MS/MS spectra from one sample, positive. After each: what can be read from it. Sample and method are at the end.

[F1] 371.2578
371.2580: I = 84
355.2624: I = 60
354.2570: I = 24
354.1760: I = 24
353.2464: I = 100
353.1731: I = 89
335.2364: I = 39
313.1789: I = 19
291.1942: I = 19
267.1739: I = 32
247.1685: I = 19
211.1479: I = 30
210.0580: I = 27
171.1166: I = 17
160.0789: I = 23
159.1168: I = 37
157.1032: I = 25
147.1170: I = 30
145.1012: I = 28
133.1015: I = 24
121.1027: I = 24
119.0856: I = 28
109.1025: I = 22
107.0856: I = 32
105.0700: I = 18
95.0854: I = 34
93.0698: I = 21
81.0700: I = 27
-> Precursor loses H2O to 353.2464, 2 H2O to 335.2364. Low-mass fragments fit 171.1166 C13H15+, 159.1168 C12H15+, 147.1170 C11H15+, 145.1012 C11H13+, 133.1015 C10H13+, 119.0856 C9H11+, 107.0856 C8H11+, 105.0700 C8H9+, 95.0854 C7H11+, 93.0698 C7H9+, 81.0700 C6H9+. No confident formula. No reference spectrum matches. It comes off at 3.5 min.

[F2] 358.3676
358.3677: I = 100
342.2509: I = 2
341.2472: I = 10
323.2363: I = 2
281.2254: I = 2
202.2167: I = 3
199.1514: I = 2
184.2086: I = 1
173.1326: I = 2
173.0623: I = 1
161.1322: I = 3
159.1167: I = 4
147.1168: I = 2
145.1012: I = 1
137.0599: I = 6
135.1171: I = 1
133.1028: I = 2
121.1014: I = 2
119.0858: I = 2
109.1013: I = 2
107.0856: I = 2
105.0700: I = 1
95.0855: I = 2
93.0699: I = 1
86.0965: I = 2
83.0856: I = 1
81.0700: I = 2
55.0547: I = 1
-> Best ion formula, uncertain: C22H48NO2+. A better scan would help confirm this. It comes off at 3.6 min.

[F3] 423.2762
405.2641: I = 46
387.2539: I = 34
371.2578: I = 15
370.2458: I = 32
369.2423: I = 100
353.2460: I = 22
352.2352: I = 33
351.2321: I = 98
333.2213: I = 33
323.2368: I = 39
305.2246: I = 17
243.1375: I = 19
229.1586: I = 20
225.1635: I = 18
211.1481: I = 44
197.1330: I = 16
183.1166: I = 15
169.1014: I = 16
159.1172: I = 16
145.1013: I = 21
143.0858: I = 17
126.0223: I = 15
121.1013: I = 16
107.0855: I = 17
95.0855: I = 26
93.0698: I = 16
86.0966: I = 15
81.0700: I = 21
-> Precursor loses H2O to 405.2641, 2 H2O to 387.2539. Low-mass fragments fit 169.1014 C13H13+, 159.1172 C12H15+, 145.1013 C11H13+, 143.0858 C11H11+, 121.1013 C9H13+, 107.0855 C8H11+, 95.0855 C7H11+, 93.0698 C7H9+, 86.0966 C5H12N+, 81.0700 C6H9+. Ranked ion formulas (unconfirmed): C25H35N4O2+ 0.21. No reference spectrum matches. It comes off at 3.5 min.

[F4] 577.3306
577.3302: I = 100 (precursor)
463.2787: I = 3
462.2676: I = 16 (C26H40NO4S+ (loss of C5H9NO2))
453.3192: I = 10
452.3158: I = 31 (C29H42NO3+ (loss of C2H7NO3S))
337.2520: I = 11
319.2419: I = 6
236.1675: I = 3 (C11H26NO2S+)
227.1432: I = 5 (C16H19O+)
225.1668: I = 3 (C14H25S+)
217.1615: I = 4 (C12H25OS+)
213.1664: I = 3 (C13H25S+)
209.1358: I = 4 (C13H21S+)
208.0641: I = 5 (C7H14NO4S+)
199.1484: I = 6 (C15H19+)
175.1503: I = 3
159.1171: I = 5 (C12H15+)
147.1186: I = 3
133.1025: I = 3
126.0219: I = 20 (C2H8NO3S+)
120.0820: I = 3
107.0866: I = 3 (C8H11+)
95.0864: I = 3 (C7H11+)
93.0708: I = 4 (C7H9+)
86.0964: I = 13 (C5H12N+)
81.0707: I = 3 (C6H9+)
72.0815: I = 3 (C4H10N+)
70.0655: I = 5 (C4H8N+)
-> Best ion formula, uncertain: C31H49N2O6S+. Likely class: Steroids and steroid derivatives. It comes off at 3.5 min.

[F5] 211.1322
175.1116: I = 22 (C12H15O+ (loss of 2 H2O))
165.1273: I = 24 (C11H17O+ (loss of CH2O2))
157.1010: I = 29 (C12H13+ (loss of 3 H2O))
149.0959: I = 6 (C10H13O+ (loss of C2H6O2))
148.1202: I = 15
147.1168: I = 100 (C11H15+ (loss of CH2O2 + H2O))
133.1012: I = 12 (C10H13+ (loss of C2H6O3))
129.0698: I = 8 (C10H9+ (loss of C2H10O3))
123.1168: I = 35 (C9H15+ (loss of C3H4O3))
121.1012: I = 24 (C9H13+ (loss of C3H6O3))
119.0856: I = 33 (C9H11+ (loss of C3H8O3))
109.0648: I = 9 (C7H9O+ (loss of C5H10O2))
107.0855: I = 12 (C8H11+ (loss of C4H8O3))
105.0699: I = 32 (C8H9+ (loss of C4H10O3))
97.0648: I = 15 (C6H9O+ (loss of C6H10O2))
95.0854: I = 9 (C7H11+ (loss of C5H8O3))
95.0491: I = 5 (C6H7O+ (loss of C6H12O2))
93.0698: I = 11 (C7H9+ (loss of C5H10O3))
91.0541: I = 26 (C7H7+ (loss of C5H12O3))
85.0649: I = 5 (C5H9O+ (loss of C7H10O2))
83.0855: I = 8 (C6H11+ (loss of C6H8O3))
83.0491: I = 6 (C5H7O+ (loss of C7H12O2))
81.0699: I = 59 (C6H9+ (loss of C6H10O3))
79.0543: I = 9 (C6H7+ (loss of C6H12O3))
69.0701: I = 11 (C5H9+ (loss of C7H10O3))
67.0545: I = 19 (C5H7+ (loss of C7H12O3))
55.0546: I = 6 (C4H7+ (loss of C8H12O3))
55.0183: I = 7 (C3H3O+ (loss of C9H16O2))
-> Tentatively the lipid FA 12:2;O2 (C12H20O4, [M+H-H2O]+). It comes off at 3.6 min.

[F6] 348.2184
332.1932: I = 11
331.1899: I = 37 (C20H27O4+ (loss of NH3))
330.1773: I = 5
329.1743: I = 6
313.1794: I = 15 (C20H25O3+ (loss of H2O + NH3))
303.1945: I = 8 (C19H27O3+ (loss of CH3NO))
286.1877: I = 8
285.1841: I = 39 (C19H25O2+ (loss of CH5NO2))
284.1719: I = 5
283.1684: I = 7 (C19H23O2+ (loss of CH7NO2))
268.1770: I = 26
267.1737: I = 100 (C19H23O+ (loss of CH7NO3))
257.1892: I = 7 (C18H25O+ (loss of C2H5NO3))
249.1640: I = 11 (C19H21+ (loss of CH9NO4))
212.1149: I = 5
211.1118: I = 22
209.1326: I = 9
201.0910: I = 10 (C13H13O2+ (loss of C7H17NO2))
187.1117: I = 5 (C13H15O+ (loss of C7H15NO3))
173.0960: I = 5 (C12H13O+ (loss of C8H17NO3))
161.0961: I = 5 (C11H13O+ (loss of C9H17NO3))
143.0855: I = 5 (C11H11+)
133.1015: I = 5 (C10H13+)
119.0857: I = 5 (C9H11+)
109.1012: I = 6 (C8H13+)
107.0856: I = 9 (C8H11+)
95.0855: I = 8 (C7H11+)
81.0700: I = 7 (C6H9+)
-> C20H30NO4+; most likely C20H26O4 as [M+NH4]+. No structure assigned. A better scan would help confirm this. It comes off at 3.5 min.
Candidates for C20H26O4 [M+NH4]+, with the chance of each: 15-Hydroxy-7-oxodehydroabietic acid, CC(C)(O)c1ccc2c(c1)C(=O)CC1C(C)(C(=O)O)CCCC21C, p=0.10; C=C1C(=O)C23CCC4C(C)(C(=O)O)CCCC4(C)C2=CCC1(O)C3, p=0.04; C=C1C(=O)C23CCC4C5(C)CCCC4(OC5=O)C2(C)CCC1(O)C3, p=0.03; none of these, p=0.83

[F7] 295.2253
295.2282: I = 35 (precursor)
277.2150: I = 100 (C18H29O2+ (loss of H2O))
251.1795: I = 46
189.1148: I = 27
161.1324: I = 31 (C12H17+ (loss of C6H14O3))
151.1119: I = 56 (C10H15O+ (loss of C8H16O2))
147.1167: I = 24 (C11H15+ (loss of C7H16O3))
145.1015: I = 32 (C11H13+ (loss of C7H18O3))
135.1169: I = 33 (C10H15+ (loss of C8H16O3))
133.1013: I = 37 (C10H13+ (loss of C8H18O3))
125.0961: I = 59 (C8H13O+ (loss of C10H18O2))
121.1013: I = 41 (C9H13+ (loss of C9H18O3))
119.0869: I = 32
109.1010: I = 37 (C8H13+ (loss of C10H18O3))
107.0855: I = 51 (C8H11+ (loss of C10H20O3))
105.0699: I = 36 (C8H9+ (loss of C10H22O3))
99.0804: I = 77 (C6H11O+ (loss of C12H20O2))
97.1012: I = 54 (C7H13+ (loss of C11H18O3))
95.0854: I = 60 (C7H11+)
93.0698: I = 58 (C7H9+)
91.0541: I = 24 (C7H7+)
83.0856: I = 44 (C6H11+)
81.0699: I = 79 (C6H9+)
79.0543: I = 36 (C6H7+)
71.0857: I = 87 (C5H11+)
69.0700: I = 31 (C5H9+)
67.0545: I = 62 (C5H7+)
55.0547: I = 30 (C4H7+)
-> C18H31O3+; most likely C18H30O3 as [M+H]+. No structure assigned. Likely class: Fatty Acyls. It comes off at 3.5 min.

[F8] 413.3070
413.3076: I = 12 (precursor)
396.2978: I = 9
395.2943: I = 24 (C27H39O2+ (loss of H2O))
290.1016: I = 100
288.1232: I = 8
271.2043: I = 10 (C19H27O+ (loss of C8H14O2))
253.1945: I = 16 (C19H25+ (loss of C8H16O3))
221.1533: I = 7 (C14H21O2+ (loss of C13H20O))
211.1484: I = 10 (C16H19+)
185.1322: I = 6 (C14H17+)
173.1350: I = 6
161.1322: I = 8 (C12H17+)
159.1168: I = 13 (C12H15+)
147.1168: I = 10 (C11H15+)
145.1014: I = 9 (C11H13+)
141.0912: I = 24 (C8H13O2+)
135.1169: I = 7 (C10H15+)
133.1012: I = 9 (C10H13+)
131.0857: I = 7 (C10H11+)
123.0805: I = 8 (C8H11O+)
121.1012: I = 7 (C9H13+)
119.0858: I = 6 (C9H11+)
109.1014: I = 10 (C8H13+)
107.0857: I = 10 (C8H11+)
95.0855: I = 35 (C7H11+)
93.0699: I = 7 (C7H9+)
85.0648: I = 6 (C5H9O+)
81.0700: I = 14 (C6H9+)
-> Composition C27H41O3+; not identified further. Likely class: Steroids and steroid derivatives. It comes off at 3.6 min.

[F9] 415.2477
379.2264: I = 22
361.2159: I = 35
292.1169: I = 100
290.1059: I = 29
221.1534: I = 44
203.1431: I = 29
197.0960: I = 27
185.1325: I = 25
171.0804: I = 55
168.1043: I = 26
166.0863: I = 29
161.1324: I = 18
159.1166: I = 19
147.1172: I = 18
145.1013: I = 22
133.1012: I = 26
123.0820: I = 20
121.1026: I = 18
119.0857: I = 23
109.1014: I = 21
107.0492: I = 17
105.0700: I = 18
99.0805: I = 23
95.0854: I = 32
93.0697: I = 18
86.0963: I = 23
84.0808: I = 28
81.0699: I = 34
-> Precursor loses 2 H2O to 379.2264, 3 H2O to 361.2159. Low-mass fragments fit 161.1324 C12H17+, 159.1166 C12H15+, 147.1172 C11H15+, 145.1013 C11H13+, 133.1012 C10H13+, 119.0857 C9H11+, 109.1014 C8H13+, 105.0700 C8H9+, 95.0854 C7H11+, 93.0697 C7H9+, 86.0963 C5H12N+, 84.0808 C5H10N+, 81.0699 C6H9+. No confident formula. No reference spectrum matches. It comes off at 3.5 min.

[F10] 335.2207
317.2158: I = 26
306.2132: I = 19
305.2102: I = 88 (C19H29O3+ (loss of CH2O))
289.2150: I = 60 (C19H29O2+ (loss of CH2O2))
288.2029: I = 20
287.2000: I = 54 (C19H27O2+ (loss of CH4O2))
273.1887: I = 22
271.2049: I = 55 (C19H27O+ (loss of CH2O2 + H2O))
260.2089: I = 26
259.2052: I = 100 (C18H27O+ (loss of C2H4O3))
253.1947: I = 36 (C19H25+ (loss of CH6O4))
241.1949: I = 39 (C18H25+ (loss of C2H6O4))
193.1227: I = 25 (C12H17O2+ (loss of C8H14O2))
159.1167: I = 31 (C12H15+ (loss of C8H16O4))
147.1168: I = 35 (C11H15+ (loss of C9H16O4))
145.1011: I = 26 (C11H13+ (loss of C9H18O4))
137.0964: I = 19 (C9H13O+ (loss of C11H18O3))
135.1170: I = 23 (C10H15+)
133.1013: I = 31 (C10H13+)
123.1169: I = 20 (C9H15+)
121.1013: I = 30 (C9H13+)
119.0857: I = 31 (C9H11+)
109.1012: I = 50 (C8H13+)
107.0856: I = 33 (C8H11+)
105.0699: I = 20 (C8H9+)
95.0855: I = 45 (C7H11+)
93.0699: I = 23 (C7H9+)
81.0700: I = 27 (C6H9+)
-> C20H31O4+; most likely C20H30O4 as [M+H]+. No structure assigned. It comes off at 3.5 min.

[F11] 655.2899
498.2966: I = 9
481.2820: I = 10
480.2791: I = 25
464.2788: I = 6
463.2702: I = 28
462.2674: I = 100
338.2560: I = 12
337.2519: I = 52
320.2493: I = 6
319.2416: I = 22
227.1824: I = 6 (C14H27S+)
227.1428: I = 15 (C16H19O+)
213.1665: I = 9 (C13H25S+)
209.1324: I = 12
208.0672: I = 13 (C10H12N2OS+•)
199.1497: I = 5
185.1348: I = 5 (C11H21S+)
159.1190: I = 6
126.0220: I = 35 (C2H8NO3S+)
120.0821: I = 7
86.0965: I = 24 (C5H12N+)
72.0816: I = 7 (C4H10N+)
70.0653: I = 13 (C4H8N+)
-> C28H51N2O11S2+; most likely C28H47NO11S2 as [M+NH4]+. No structure assigned. Likely class: Steroids and steroid derivatives. It comes off at 3.4 min.

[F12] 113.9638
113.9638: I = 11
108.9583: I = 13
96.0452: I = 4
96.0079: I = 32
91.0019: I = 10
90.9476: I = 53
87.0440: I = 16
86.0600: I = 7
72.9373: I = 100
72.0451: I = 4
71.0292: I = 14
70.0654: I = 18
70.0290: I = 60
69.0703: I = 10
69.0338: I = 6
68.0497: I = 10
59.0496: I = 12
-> Likely iron adduct ion: FeC2H4NO+. It comes off at 3.5 min.

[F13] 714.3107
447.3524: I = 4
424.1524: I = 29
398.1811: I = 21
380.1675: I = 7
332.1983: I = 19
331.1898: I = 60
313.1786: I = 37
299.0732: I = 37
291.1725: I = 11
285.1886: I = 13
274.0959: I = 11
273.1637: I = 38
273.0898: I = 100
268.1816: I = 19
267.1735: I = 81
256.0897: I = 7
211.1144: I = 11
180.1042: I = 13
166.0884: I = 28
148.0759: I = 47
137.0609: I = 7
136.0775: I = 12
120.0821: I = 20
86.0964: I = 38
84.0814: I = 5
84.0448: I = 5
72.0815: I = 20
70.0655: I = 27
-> Low-mass fragments fit 86.0964 C5H12N+, 84.0814 C5H10N+, 72.0815 C4H10N+, 70.0655 C4H8N+. No confident formula. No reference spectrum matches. It comes off at 3.4 min.

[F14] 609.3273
304.1724: I = 8
303.1692: I = 40 (C17H23N2O3+)
181.1053: I = 12
180.1019: I = 100 (C10H14NO2+)
124.0757: I = 10 (C7H10NO+)
-> Best ion formula, uncertain: C33H45N4O7+. Likely class: Tetrapyrroles and derivatives. It comes off at 3.6 min.

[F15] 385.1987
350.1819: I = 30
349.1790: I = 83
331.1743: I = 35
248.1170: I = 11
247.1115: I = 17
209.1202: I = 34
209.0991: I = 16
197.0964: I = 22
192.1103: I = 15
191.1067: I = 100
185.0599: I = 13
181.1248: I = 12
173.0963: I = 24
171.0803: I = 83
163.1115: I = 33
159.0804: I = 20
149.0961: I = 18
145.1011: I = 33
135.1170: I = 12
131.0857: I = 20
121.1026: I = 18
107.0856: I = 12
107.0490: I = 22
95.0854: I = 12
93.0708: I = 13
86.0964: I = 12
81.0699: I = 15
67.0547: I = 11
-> Precursor loses 2 H2O to 349.1790. Low-mass fragments fit 145.1011 C11H13+, 135.1170 C10H15+, 131.0857 C10H11+, 107.0856 C8H11+, 95.0854 C7H11+, 93.0708 C7H9+, 86.0964 C5H12N+, 81.0699 C6H9+, 67.0547 C5H7+. No confident formula. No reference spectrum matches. It comes off at 3.6 min.

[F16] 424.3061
407.2797: I = 15 (C24H39O5+ (loss of NH3))
390.2723: I = 17
389.2682: I = 49 (C24H37O4+ (loss of H2O + NH3))
372.2606: I = 26
371.2580: I = 100 (C24H35O3+ (loss of 2 H2O + NH3))
354.2504: I = 25
353.2473: I = 84 (C24H33O2+ (loss of H9NO3))
335.2381: I = 16 (C24H31O+ (loss of H11NO4))
325.2520: I = 25 (C23H33O+ (loss of CH9NO4))
301.1797: I = 15
245.1538: I = 13
231.1744: I = 11 (C16H23O+ (loss of C8H19NO4))
227.1428: I = 13 (C16H19O+ (loss of C8H23NO4))
213.1635: I = 21 (C16H21+)
203.1070: I = 11 (C13H15O2+)
199.1487: I = 14 (C15H19+)
165.0909: I = 52 (C10H13O2+)
159.1166: I = 13 (C12H15+)
145.1012: I = 11 (C11H13+)
133.1029: I = 10
126.0220: I = 17
121.1011: I = 11 (C9H13+)
119.0855: I = 11 (C9H11+)
117.0910: I = 15 (C6H13O2+)
107.0855: I = 14 (C8H11+)
95.0854: I = 15 (C7H11+)
81.0700: I = 13 (C6H9+)
59.0495: I = 54 (C3H7O+)
-> [M+NH4]+ of C24H38O5; probably 3-alpha-7-beta-12-keto, CC(CCC(=O)O)C1CCC2C3C(O)CC4CC(O)CCC4(C)C3CC(=O)C12C or a near isomer. Likely class: Steroids and steroid derivatives. It comes off at 3.6 min.
Candidates for C24H38O5 [M+NH4]+, with the chance of each: 3-alpha-7-beta-12-keto, CC(CCC(=O)O)C1CCC2C3C(O)CC4CC(O)CCC4(C)C3CC(=O)C12C, p=0.40; 3alpha,12beta-Dihydroxy-11-oxo-5beta-cholan-24-oic Acid, CC(CCC(=O)O)C1CCC2C3CCC4CC(O)CCC4(C)C3C(=O)C(O)C12C, p=0.10; CC(CCC(=O)O)C1CCC2C3OC(=O)CC4CC(O)CCC4(C)C3CCC12C, p=0.04; none of these, p=0.46

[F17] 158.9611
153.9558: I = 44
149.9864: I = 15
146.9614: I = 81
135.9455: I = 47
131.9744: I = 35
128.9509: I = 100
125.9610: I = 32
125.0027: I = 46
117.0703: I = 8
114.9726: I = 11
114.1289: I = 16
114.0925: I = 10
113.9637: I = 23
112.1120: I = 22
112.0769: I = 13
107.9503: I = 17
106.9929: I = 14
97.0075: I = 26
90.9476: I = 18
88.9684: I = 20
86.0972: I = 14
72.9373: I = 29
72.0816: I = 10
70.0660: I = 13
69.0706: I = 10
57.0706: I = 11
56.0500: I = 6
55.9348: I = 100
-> Reads as inorganic or metal-containing ion. It comes off at 3.5 min.

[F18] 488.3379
488.3382: I = 100 (precursor)
285.1303: I = 11
229.1584: I = 15 (C16H21O+)
197.1358: I = 9
182.1175: I = 27 (C10H16NO2+)
171.1190: I = 10
159.1189: I = 14
157.1029: I = 11
147.1183: I = 13
145.1029: I = 11
135.1183: I = 12
133.1027: I = 15
128.0720: I = 12
126.0233: I = 13
121.1024: I = 13
120.0813: I = 19 (C8H10N+)
119.0869: I = 16
111.0813: I = 10 (C7H11O+)
109.1013: I = 19 (C8H13+)
107.0858: I = 18 (C8H11+)
105.0711: I = 11
95.0855: I = 23 (C7H11+)
93.0706: I = 15 (C7H9+)
86.0964: I = 37 (C5H12N+)
84.0808: I = 21 (C5H10N+)
81.0706: I = 16 (C6H9+)
72.0815: I = 12 (C4H10N+)
70.0654: I = 29 (C4H8N+)
-> Best ion formula, uncertain: C29H46NO5+. A better scan would help confirm this. It comes off at 3.5 min.

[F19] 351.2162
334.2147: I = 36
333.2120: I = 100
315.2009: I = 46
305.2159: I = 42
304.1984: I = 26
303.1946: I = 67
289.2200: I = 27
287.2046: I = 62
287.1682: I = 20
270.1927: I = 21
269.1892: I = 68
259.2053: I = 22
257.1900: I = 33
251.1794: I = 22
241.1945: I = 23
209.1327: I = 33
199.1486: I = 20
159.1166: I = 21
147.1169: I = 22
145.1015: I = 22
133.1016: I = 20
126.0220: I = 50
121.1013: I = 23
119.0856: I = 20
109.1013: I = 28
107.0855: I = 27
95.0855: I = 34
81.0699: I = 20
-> Low-mass fragments fit 159.1166 C12H15+, 147.1169 C11H15+, 145.1015 C11H13+, 133.1016 C10H13+, 121.1013 C9H13+, 119.0856 C9H11+, 109.1013 C8H13+, 107.0855 C8H11+, 95.0855 C7H11+, 81.0699 C6H9+. No confident formula. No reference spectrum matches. It comes off at 3.5 min.

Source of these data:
Organism or sample type: Mus musculus
MS platform: Q-Exactive
Preparation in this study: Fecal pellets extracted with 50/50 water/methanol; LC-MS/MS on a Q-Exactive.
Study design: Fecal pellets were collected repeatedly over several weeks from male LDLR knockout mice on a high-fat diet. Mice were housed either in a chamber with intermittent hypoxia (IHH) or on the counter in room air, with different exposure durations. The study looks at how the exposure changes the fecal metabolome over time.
Run details: genotype: LDLR knockout; material: feces; medium: high-fat diet; cage: 10; latitude and longitude as deposited: 32.84 N, 117.26 W; treatment: intermittent hypoxia (IHH); time: collection 9; setting: In chamber; extract: 50/50 water/methanol; dose: 4 weeks
Dataset: Mouse Fecal Metabolites
Keywords: Mouse, Fecal, Feces
